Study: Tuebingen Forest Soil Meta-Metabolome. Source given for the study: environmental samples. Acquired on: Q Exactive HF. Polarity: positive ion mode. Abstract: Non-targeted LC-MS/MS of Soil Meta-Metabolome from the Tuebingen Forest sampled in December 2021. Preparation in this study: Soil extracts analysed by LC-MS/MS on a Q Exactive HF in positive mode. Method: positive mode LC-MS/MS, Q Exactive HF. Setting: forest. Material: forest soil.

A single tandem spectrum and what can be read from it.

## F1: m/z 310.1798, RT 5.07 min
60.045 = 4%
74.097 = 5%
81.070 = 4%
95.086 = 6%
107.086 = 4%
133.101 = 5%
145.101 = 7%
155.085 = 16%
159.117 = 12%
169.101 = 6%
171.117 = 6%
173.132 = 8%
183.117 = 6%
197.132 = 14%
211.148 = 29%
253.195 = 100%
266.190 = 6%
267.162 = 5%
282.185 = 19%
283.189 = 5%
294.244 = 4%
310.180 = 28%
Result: Ion formula probably C20H24NO2+.
